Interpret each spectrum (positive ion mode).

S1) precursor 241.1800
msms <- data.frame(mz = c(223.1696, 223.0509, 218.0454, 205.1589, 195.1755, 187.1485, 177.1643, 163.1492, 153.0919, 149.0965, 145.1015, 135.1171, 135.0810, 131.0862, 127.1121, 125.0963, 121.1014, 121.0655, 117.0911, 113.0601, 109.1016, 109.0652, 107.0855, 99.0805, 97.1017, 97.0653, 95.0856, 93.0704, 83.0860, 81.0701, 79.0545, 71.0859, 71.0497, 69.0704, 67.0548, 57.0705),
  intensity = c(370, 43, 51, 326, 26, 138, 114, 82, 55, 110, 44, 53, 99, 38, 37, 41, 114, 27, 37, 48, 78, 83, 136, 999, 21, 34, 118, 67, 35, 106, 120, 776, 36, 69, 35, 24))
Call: Tentatively the lipid FA 14:2;O (C14H24O3, [M+H]+). (p = 0.57). Retention 4.7 min.
Assigned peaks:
m/z 223.1696 C14H23O2+
m/z 205.1589 C14H21O+
m/z 187.1485 C14H19+
m/z 177.1643 C13H21+
m/z 163.1492 C12H19+
m/z 153.0919 C9H13O2+
m/z 145.1015 C11H13+
m/z 135.1171 C10H15+
m/z 125.0963 C8H13O+
m/z 121.1014 C9H13+
m/z 113.0601 C6H9O2+
m/z 109.1016 C8H13+
m/z 109.0652 C7H9O+
m/z 107.0855 C8H11+
m/z 99.0805 C6H11O+
m/z 95.0856 C7H11+
m/z 93.0704 C7H9+
m/z 81.0701 C6H9+
m/z 79.0545 C6H7+
m/z 71.0859 C5H11+
m/z 69.0704 C5H9+

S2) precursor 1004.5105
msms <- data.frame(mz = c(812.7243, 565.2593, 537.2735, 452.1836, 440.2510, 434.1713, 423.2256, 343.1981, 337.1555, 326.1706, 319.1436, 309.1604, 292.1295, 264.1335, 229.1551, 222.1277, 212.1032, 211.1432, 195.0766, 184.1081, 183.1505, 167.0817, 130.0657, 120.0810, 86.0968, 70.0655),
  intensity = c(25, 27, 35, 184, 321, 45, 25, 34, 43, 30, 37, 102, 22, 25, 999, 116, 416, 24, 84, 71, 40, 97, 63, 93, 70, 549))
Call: Fragments with one fitting formula: 167.0817 C8H11N2O2+, 130.0657 C9H8N+, 120.0810 C8H10N+, 86.0968 C5H12N+, 70.0655 C4H8N+. Retention 4.6 min.

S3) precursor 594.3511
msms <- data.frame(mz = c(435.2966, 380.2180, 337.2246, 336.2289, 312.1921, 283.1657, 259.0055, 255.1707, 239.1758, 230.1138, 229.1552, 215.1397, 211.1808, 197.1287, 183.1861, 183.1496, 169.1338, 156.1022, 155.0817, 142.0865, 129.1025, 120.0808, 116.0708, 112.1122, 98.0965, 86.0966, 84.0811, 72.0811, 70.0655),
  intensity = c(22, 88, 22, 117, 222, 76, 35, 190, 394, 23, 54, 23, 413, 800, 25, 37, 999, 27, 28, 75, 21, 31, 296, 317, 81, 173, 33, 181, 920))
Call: Ion formula probably C29H48N5O8+. (p = 0.62). Retention 4.2 min.
Assigned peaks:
m/z 380.2180 C19H30N3O5+
m/z 336.2289 C18H30N3O3+
m/z 312.1921 C15H26N3O4+
m/z 283.1657 C14H23N2O4+
m/z 255.1707 C13H23N2O3+
m/z 239.1758 C13H23N2O2+
m/z 229.1552 C11H21N2O3+
m/z 211.1808 C12H23N2O+
m/z 197.1287 C10H17N2O2+
m/z 169.1338 C9H17N2O+
m/z 142.0865 C7H12NO2+
m/z 116.0708 C5H10NO2+
m/z 112.1122 C7H14N+
m/z 98.0965 C6H12N+
m/z 86.0966 C5H12N+
m/z 72.0811 C4H10N+
m/z 70.0655 C4H8N+

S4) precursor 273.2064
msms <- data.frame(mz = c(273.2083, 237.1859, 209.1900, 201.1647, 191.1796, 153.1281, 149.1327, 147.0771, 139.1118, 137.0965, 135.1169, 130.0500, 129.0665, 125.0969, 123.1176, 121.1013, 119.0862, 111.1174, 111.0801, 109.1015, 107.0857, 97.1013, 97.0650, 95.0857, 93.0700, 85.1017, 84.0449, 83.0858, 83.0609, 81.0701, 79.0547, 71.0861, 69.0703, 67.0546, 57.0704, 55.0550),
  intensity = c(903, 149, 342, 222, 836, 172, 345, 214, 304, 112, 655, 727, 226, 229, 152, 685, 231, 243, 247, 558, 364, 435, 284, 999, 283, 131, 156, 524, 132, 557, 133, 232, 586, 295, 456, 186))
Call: Precursor loses 2 H2O to 237.1859, CH2O2 + H2O to 209.1900. Fragments with one fitting formula: 153.1281 C10H17O+, 139.1118 C9H15O+, 123.1176 C9H15+, 111.1174 C8H15+, 109.1015 C8H13+, 97.1013 C7H13+, 97.0650 C6H9O+, 95.0857 C7H11+, 85.1017 C6H13+, 83.0858 C6H11+, 83.0609 C4H7N2+, 81.0701 C6H9+, 71.0861 C5H11+, 69.0703 C5H9+, 67.0546 C5H7+, 57.0704 C4H9+, 55.0550 C4H7+. Retention 5.6 min.

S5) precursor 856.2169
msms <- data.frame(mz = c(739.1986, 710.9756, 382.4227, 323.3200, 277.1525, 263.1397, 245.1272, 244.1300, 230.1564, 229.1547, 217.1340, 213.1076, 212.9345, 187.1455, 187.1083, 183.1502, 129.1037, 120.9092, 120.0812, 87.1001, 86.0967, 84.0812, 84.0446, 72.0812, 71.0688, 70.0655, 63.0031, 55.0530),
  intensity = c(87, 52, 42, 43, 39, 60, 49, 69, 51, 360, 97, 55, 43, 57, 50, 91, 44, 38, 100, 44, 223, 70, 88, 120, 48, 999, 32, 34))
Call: Fragments with one fitting formula: 120.0812 C8H10N+, 86.0967 C5H12N+, 84.0812 C5H10N+, 84.0446 C4H6NO+, 72.0812 C4H10N+, 70.0655 C4H8N+. Retention 4.5 min.

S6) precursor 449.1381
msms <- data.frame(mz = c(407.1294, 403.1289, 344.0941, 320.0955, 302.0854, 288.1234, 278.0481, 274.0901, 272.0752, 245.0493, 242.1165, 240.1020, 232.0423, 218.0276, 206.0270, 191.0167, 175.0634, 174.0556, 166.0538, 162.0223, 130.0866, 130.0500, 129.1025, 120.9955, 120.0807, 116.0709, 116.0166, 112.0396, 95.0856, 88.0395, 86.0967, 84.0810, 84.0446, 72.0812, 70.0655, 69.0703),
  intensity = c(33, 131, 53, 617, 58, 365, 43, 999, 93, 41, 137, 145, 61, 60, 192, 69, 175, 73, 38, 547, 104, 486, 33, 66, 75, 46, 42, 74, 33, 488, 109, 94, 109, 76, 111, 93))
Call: Precursor loses C5H7NO3 to 320.0955. Candidate ion formulas, none certain: C21H25N2O7S+ (92% of fragment height). The first would be C21H24N2O7S as [M+H]+. If C21H25N2O7S+: assigned ions: 320.0955 C16H18NO4S+, 302.0854 C16H16NO3S+, 288.1234 C16H18NO4+, 278.0481 C13H12NO4S+, 274.0901 C15H16NO2S+, 272.0752 C15H14NO2S+, 240.1020 C15H14NO2+, 232.0423 C12H10NO2S+, 218.0276 C11H8NO2S+, 206.0270 C10H8NO2S+, 191.0167 C10H7O2S+, 174.0556 C10H8NO2+, 162.0223 C5H8NO3S+, 130.0866 C6H12NO2+, 130.0500 C5H8NO3+, 120.9955 C3H5O3S+, 120.0807 C8H10N+, 116.0709 C5H10NO2+, 116.0166 C4H6NOS+, 112.0396 C5H6NO2+, 88.0395 C3H6NO2+, 86.0967 C5H12N+, 84.0810 C5H10N+, 84.0446 C4H6NO+, 72.0812 C4H10N+, 70.0655 C4H8N+, 69.0703 C5H9+. Retention 4.5 min.

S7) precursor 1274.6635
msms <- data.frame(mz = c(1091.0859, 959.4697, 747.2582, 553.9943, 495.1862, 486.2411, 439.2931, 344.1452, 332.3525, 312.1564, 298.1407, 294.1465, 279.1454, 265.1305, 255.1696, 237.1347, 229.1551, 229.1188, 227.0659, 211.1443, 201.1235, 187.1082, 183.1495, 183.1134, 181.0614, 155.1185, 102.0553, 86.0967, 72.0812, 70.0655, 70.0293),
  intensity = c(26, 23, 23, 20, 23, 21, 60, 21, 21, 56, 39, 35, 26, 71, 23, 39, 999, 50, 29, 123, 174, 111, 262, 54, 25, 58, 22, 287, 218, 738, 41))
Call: Fragments with one fitting formula: 155.1185 C8H15N2O+, 86.0967 C5H12N+, 72.0812 C4H10N+, 70.0655 C4H8N+. Retention 4.5 min.

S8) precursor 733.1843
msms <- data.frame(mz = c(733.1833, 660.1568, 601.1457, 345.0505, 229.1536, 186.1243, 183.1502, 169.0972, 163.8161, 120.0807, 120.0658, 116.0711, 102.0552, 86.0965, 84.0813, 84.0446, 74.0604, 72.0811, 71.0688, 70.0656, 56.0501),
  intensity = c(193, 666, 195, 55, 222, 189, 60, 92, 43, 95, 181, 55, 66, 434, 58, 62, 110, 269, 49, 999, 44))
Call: Fragments with one fitting formula: 169.0972 C8H13N2O2+, 120.0807 C8H10N+, 120.0658 C4H10NO3+, 116.0711 C5H10NO2+, 102.0552 C4H8NO2+, 86.0965 C5H12N+, 84.0813 C5H10N+, 84.0446 C4H6NO+, 74.0604 C3H8NO+, 72.0811 C4H10N+, 70.0656 C4H8N+. Retention 4.6 min.

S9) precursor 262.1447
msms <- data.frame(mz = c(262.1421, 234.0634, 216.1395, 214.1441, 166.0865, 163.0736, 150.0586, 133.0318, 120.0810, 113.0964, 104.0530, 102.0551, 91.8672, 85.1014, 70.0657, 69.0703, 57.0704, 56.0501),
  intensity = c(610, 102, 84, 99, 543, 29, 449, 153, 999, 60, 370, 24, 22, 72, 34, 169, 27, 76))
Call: Fragments with one fitting formula: 120.0810 C8H10N+, 113.0964 C7H13O+, 85.1014 C6H13+, 69.0703 C5H9+, 56.0501 C3H6N+. Retention 4.4 min.

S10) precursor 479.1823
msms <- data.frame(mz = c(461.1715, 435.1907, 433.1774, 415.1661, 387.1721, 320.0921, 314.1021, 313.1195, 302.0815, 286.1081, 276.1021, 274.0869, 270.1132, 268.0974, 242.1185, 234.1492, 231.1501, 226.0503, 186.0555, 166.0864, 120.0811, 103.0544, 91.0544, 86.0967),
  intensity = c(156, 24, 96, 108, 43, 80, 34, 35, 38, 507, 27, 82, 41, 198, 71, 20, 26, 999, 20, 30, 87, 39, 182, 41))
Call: C26H27N2O7+; most likely C26H26N2O7 as [M+H]+. No structure assigned. Class: Carboxylic acids and derivatives. (p = 0.87). Retention 5.6 min.
Assigned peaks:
m/z 461.1715 C26H25N2O6+
m/z 433.1774 C25H25N2O5+
m/z 415.1661 C25H23N2O4+
m/z 387.1721 C24H23N2O3+
m/z 320.0921 C19H14NO4+
m/z 286.1081 C16H16NO4+
m/z 274.0869 C18H12NO2+
m/z 270.1132 C16H16NO3+
m/z 268.0974 C16H14NO3+
m/z 242.1185 C15H16NO2+
m/z 226.0503 C13H8NO3+
m/z 120.0811 C8H10N+
m/z 91.0544 C7H7+
m/z 86.0967 C5H12N+

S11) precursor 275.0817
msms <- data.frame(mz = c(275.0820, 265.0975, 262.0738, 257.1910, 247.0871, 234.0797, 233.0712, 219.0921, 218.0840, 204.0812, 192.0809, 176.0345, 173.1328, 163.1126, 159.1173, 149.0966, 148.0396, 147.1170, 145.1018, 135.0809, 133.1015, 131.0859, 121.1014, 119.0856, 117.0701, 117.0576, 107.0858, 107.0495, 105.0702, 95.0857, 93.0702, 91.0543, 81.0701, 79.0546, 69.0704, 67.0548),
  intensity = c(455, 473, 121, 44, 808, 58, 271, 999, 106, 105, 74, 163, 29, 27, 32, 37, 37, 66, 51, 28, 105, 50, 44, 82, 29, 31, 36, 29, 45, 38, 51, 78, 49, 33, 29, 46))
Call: Ion formula probably C17H11N2O2+. (p = 0.73). Retention 5.2 min.
Assigned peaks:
m/z 275.0820 C17H11N2O2+ (precursor)
m/z 262.0738 C16H10N2O2+•
m/z 247.0871 C16H11N2O+
m/z 233.0712 C15H9N2O+
m/z 219.0921 C15H11N2+
m/z 218.0840 C15H10N2+•
m/z 204.0812 C15H10N+
m/z 192.0809 C14H10N+

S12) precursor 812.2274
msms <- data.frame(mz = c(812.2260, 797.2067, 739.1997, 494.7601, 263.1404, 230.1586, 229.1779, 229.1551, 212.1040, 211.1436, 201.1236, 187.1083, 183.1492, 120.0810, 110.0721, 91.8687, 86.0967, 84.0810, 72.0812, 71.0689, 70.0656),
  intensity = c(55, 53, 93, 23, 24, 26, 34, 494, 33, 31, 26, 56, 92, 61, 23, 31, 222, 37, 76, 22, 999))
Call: Fragments with one fitting formula: 120.0810 C8H10N+, 86.0967 C5H12N+, 72.0812 C4H10N+, 70.0656 C4H8N+. Retention 4.5 min.

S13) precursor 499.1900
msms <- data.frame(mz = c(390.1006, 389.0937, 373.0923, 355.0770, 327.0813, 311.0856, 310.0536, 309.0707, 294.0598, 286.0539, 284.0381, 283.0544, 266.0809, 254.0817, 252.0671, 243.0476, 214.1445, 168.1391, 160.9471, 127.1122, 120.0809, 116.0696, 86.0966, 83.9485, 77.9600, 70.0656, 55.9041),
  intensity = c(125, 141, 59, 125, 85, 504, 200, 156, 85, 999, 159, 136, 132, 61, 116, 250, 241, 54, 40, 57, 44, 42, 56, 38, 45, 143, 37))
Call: Fragments with one fitting formula: 168.1391 C10H18NO+, 127.1122 C8H15O+, 86.0966 C5H12N+, 70.0656 C4H8N+. Candidate ion formulas, none certain: C26H31N2O6S+ (93% of fragment height). Retention 5.2 min.

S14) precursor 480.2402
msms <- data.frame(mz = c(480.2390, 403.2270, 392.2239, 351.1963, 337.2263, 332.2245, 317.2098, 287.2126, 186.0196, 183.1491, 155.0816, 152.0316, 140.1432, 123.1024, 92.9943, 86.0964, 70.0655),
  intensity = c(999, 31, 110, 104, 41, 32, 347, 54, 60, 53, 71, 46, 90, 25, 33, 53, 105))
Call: Fragments with one fitting formula: 155.0816 C7H11N2O2+, 140.1432 C9H18N+, 86.0964 C5H12N+, 70.0655 C4H8N+. Retention 5.4 min.

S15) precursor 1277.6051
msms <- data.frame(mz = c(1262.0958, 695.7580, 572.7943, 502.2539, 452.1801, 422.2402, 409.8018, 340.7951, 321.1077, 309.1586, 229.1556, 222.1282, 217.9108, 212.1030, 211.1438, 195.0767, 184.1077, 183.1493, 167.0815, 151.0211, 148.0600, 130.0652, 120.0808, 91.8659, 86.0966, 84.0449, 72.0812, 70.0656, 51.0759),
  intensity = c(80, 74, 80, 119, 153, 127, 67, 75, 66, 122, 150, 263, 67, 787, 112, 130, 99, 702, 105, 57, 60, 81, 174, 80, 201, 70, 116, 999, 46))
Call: Fragments with one fitting formula: 167.0815 C8H11N2O2+, 130.0652 C9H8N+, 120.0808 C8H10N+, 86.0966 C5H12N+, 84.0449 C4H6NO+, 72.0812 C4H10N+, 70.0656 C4H8N+. Retention 4.4 min.

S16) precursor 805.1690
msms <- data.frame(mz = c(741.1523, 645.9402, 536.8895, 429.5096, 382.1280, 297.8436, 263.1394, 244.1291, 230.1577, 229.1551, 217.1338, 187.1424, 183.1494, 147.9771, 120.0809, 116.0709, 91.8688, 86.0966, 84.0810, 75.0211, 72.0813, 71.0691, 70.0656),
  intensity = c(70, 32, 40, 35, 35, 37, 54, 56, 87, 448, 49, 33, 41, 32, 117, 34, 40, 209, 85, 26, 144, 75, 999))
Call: Fragments with one fitting formula: 120.0809 C8H10N+, 86.0966 C5H12N+, 84.0810 C5H10N+, 72.0813 C4H10N+, 70.0656 C4H8N+. Retention 4.5 min.

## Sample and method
Source given for the study: Bacteria
Mass spectrometer: Q Exactive
Preparation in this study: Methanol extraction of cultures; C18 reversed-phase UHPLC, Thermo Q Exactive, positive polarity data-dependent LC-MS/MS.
Strain: JB182
Title: Cheese culture extracts 20190516
